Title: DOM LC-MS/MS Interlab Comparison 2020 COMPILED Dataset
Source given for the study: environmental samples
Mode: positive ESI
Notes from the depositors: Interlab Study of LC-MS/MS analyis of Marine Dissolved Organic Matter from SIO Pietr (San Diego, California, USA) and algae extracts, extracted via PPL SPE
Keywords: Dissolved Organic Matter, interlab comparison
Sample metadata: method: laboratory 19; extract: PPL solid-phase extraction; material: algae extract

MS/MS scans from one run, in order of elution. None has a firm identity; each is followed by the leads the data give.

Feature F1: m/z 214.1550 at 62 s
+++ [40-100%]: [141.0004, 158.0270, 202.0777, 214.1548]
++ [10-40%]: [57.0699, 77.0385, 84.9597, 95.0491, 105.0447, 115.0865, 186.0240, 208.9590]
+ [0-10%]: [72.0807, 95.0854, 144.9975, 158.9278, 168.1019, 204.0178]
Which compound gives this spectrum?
Ion formula probably C10H20N3O2+. This spectrum alone may not be enough to confirm it. Some main peaks are unassigned, so the spectrum may be mixed.

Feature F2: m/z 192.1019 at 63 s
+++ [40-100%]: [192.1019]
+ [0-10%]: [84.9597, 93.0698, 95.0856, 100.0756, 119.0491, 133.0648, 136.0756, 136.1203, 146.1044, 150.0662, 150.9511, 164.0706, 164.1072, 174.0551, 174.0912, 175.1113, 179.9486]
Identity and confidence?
Ion formula probably C11H14NO2+.

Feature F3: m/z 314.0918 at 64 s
+++ [40-100%]: [97.0284 [C5H5O2+], 136.0617 [C5H6N5+], 202.0777]
++ [10-40%]: [203.0860]
+ [0-10%]: [71.0492, 84.0444 [C4H6NO+], 91.0542 [C7H7+], 109.1010 [C8H13+], 130.0498 [C5H8NO3+], 144.0656, 159.9689, 164.0566 [C6H6N5O+], 203.0809, 211.0898 [C10H15N2OS+], 270.1632, 296.0805, 308.9002, 314.0924 [C11H16N5O4S+ (precursor)]]
What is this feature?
C11H16N5O4S+; most likely C11H15N5O4S as [M+H]+. No structure assigned. This scan alone may not settle the call.
Possible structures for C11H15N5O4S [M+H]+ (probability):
- 5'-Deoxy-5'-(methylsulfinyl)adenosine, C[S+]([O-])CC1OC(n2cnc3c(N)ncnc32)C(O)C1O, p=12%
- something else, p=88%

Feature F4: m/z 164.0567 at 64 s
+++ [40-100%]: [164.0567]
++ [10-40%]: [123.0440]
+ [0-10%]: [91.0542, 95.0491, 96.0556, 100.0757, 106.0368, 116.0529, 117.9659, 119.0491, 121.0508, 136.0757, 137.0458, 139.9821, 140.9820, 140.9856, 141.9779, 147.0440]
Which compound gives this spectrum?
Ion formula probably C6H6N5O+. This spectrum alone may not be enough to confirm it.

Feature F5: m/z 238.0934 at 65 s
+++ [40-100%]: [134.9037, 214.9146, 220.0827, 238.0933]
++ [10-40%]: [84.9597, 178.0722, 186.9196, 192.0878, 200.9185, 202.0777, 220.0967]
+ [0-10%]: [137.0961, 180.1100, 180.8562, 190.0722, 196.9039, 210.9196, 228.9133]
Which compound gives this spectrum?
The ion is C9H12N5O3+. This scan alone may not settle the call.

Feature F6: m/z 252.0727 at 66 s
+++ [40-100%]: [252.0726 [C9H10N5O4+ (precursor)]]
++ [10-40%]: [136.0617 [C5H6N5+], 162.0773 [C7H8N5+ (C2H2O4 lost)], 188.0566 [C8H6N5O+ (CH2O2 + H2O lost)], 192.0515 [C7H6N5O2+ (C2H4O2 lost)], 200.9185, 206.0671 [C8H8N5O2+ (CH2O2 lost)], 207.0762, 228.9133, 234.0621 [C9H8N5O3+ (H2O lost)]]
+ [0-10%]: [59.0491 [C3H7O+], 106.0286 [C6H4NO+], 182.9079, 202.0777, 210.9029, 218.9291, 242.9288, 246.9239]
Identity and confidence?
C9H10N5O4+; most likely C9H9N5O4 as [M+H]+. No structure assigned.
Possible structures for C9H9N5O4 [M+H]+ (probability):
- 2-(9H-purin-6-ylamino)butanedioic acid, O=C(O)CC(Nc1ncnc2[nH]cnc12)C(=O)O, p=26%
- something else, p=74%

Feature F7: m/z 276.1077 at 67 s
+++ [40-100%]: [138.0549 [C7H8NO2+]]
++ [10-40%]: [84.0444 [C4H6NO+], 126.0549 [C6H8NO2+], 144.0655 [C6H10NO3+], 168.0655 [C8H10NO3+], 186.0761 [C8H12NO4+ (C3H6O3 lost)]]
+ [0-10%]: [96.0444 [C5H6NO+], 98.0600 [C5H8NO+], 276.1079 [C11H18NO7+ (precursor)]]
What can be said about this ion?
[M+H-H2O]+ of C11H19NO8, probably N-Acetylmuramic Acid, CC(=O)NC1C(O)OC(CO)C(O)C1OC(C)C(=O)O. Likely class: Organooxygen compounds.
Possible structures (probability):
- N-Acetylmuramic Acid, CC(=O)NC1C(O)OC(CO)C(O)C1OC(C)C(=O)O as [M+H-H2O]+, p=77%
- CC(O)=NC1C2OCC(O2)C(O)C1OC(C)C(=O)O as [M+H]+, p=13%
- something else, p=10%

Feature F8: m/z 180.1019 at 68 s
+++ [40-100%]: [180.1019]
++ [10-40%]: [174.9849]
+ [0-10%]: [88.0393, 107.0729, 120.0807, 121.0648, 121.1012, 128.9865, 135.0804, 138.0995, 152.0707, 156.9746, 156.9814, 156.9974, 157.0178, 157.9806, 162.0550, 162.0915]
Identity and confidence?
C10H14NO2+; most likely C10H13NO2 as [M+H]+. No structure assigned.

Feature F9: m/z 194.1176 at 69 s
+++ [40-100%]: [194.1175 [C11H16NO2+ (precursor)]]
++ [10-40%]: [58.0651 [C3H8N+], 135.0440 [C8H7O2+ (C3H9N lost)]]
+ [0-10%]: [142.9782, 143.0021, 152.0706, 170.9731, 170.9971, 176.0706, 176.1069, 188.9247]
What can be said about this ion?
C11H16NO2+; most likely C11H16NO2 as [M]+. No structure assigned.
Possible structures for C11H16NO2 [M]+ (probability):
- (4-carboxyphenyl)methyl-trimethylazanium, C[N+](C)(C)Cc1ccc(C(=O)O)cc1, p=51%
- (3-carboxyphenyl)methyl-trimethylazanium, C[N+](C)(C)Cc1cccc(C(=O)O)c1, p=6%
- something else, p=43%

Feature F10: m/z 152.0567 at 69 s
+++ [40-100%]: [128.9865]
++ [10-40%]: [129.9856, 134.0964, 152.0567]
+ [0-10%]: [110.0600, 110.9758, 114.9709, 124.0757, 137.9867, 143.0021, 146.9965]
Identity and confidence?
The ion is C5H6N5O+. This scan alone may not settle the call.

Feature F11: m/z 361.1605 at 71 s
+++ [40-100%]: [361.1606 [C15H25N2O8+ (precursor)]]
++ [10-40%]: [202.0777, 269.1132 [C12H17N2O5+ (C3H8O3 lost)]]
+ [0-10%]: [184.0845 [C8H12N2O3+•], 203.0808, 203.0863, 244.1053 [C10H16N2O5+•], 268.1052 [C12H16N2O5+•], 286.1161, 287.1240 [C12H19N2O6+ (C3H6O2 lost)], 293.1131 [C14H17N2O5+ (CH8O3 lost)], 296.1004 [C13H16N2O6+•], 297.1083 [C13H17N2O6+ (C2H8O2 lost)], 315.1184 [C13H19N2O7+ (C2H6O lost)], 316.1268, 328.1264 [C14H20N2O7+•], 331.1505 [C14H23N2O7+ (CH2O lost)], 346.1372 [C14H22N2O8+•]]
Annotation?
Ion formula probably C15H25N2O8+.

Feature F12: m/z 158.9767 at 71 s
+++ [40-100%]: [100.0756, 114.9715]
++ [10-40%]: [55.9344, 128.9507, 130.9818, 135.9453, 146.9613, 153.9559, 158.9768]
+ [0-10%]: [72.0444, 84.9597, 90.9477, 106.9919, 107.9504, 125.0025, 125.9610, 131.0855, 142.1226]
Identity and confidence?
Reads as inorganic or metal-containing ion.

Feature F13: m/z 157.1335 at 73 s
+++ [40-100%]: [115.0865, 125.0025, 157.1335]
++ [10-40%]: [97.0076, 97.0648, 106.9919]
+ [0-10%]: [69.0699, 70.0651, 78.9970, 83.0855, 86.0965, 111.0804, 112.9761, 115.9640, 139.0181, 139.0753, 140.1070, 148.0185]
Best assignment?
The ion is C8H17N2O+. This scan alone may not settle the call.

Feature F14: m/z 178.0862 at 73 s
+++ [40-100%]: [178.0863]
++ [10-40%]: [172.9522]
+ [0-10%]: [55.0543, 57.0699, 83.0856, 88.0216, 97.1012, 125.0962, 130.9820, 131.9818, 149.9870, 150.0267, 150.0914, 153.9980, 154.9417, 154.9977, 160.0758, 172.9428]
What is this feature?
Ion formula probably C10H12NO2+.

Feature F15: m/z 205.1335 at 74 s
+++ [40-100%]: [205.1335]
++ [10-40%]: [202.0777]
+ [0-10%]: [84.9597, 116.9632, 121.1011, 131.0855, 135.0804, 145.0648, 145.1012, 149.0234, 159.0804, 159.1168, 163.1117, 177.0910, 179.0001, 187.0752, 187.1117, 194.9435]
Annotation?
Ion formula probably C12H17N2O+. This ion alone may not settle the call.
